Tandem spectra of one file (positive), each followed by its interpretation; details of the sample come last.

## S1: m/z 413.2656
130.020 7
130.024 6
130.026 6
130.029 5
130.042 8
167.063 4
172.214 5
189.016 5 <C8H6NaO4+>
200.150 4
210.255 4
214.115 4
270.079 4
289.246 4
289.832 4
301.141 100 <C16H22NaO4+>
311.803 4
325.278 5
386.127 4
Assignment: Tentatively Diisooctyl phthalate, CC(C)CCCCCOC(=O)c1ccccc1C(=O)OCCCCCC(C)C or a related isomer (C24H38O4, [M+Na]+). Retention time: 2532 s.
Candidates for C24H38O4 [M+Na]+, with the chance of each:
  Dioctyl Phthalate, CCCCCCCCOC(=O)c1ccccc1C(=O)OCCCCCCCC 30%
  Diisooctyl phthalate, CC(C)CCCCCOC(=O)c1ccccc1C(=O)OCCCCCC(C)C 5%
  other 65%

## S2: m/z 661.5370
383.315 17 <C23H43O4+>
405.297 67 <C23H42NaO4+>
433.328 31 <C25H46NaO4+>
439.378 15 <C27H51O4+>
461.359 92 <C27H50NaO4+>
489.390 16 <C29H54NaO4+>
517.421 29 <C31H58NaO4+>
551.502 37
573.484 100
600.925 40
600.958 36
601.012 28
601.046 46
601.088 42
601.115 32
601.143 46
601.208 19
601.238 15
Assignment: Tentative composition C39H74NaO6+. Retention time: 2535 s.

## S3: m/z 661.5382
383.315 20 <C23H43O4+>
405.297 55 <C23H42NaO4+>
433.328 26 <C25H46NaO4+>
439.378 19 <C27H51O4+>
461.359 100 <C27H50NaO4+>
489.391 21 <C29H54NaO4+>
517.421 33 <C31H58NaO4+>
551.502 24
573.484 71
601.097 20
601.121 20
601.151 21
601.188 55
601.270 30
601.292 34
601.311 35
601.335 22
601.378 32
Assignment: Tentative composition C39H74NaO6+. Retention time: 2529 s.

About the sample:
Organism or sample type: Streptomyces tendae
Mass spectrometer: LTQ Orbitrap XL
Strain: VITAKN
Genome: PRJNA600621
Material: culture supernatant extract
Medium: AM3 medium with 3% sea salt
Method: LTQ Orbitrap XL
Extract: ethyl acetate
Title: Streptomyces tendae VITAKN with quorum sensing inhibitory activity
Accession: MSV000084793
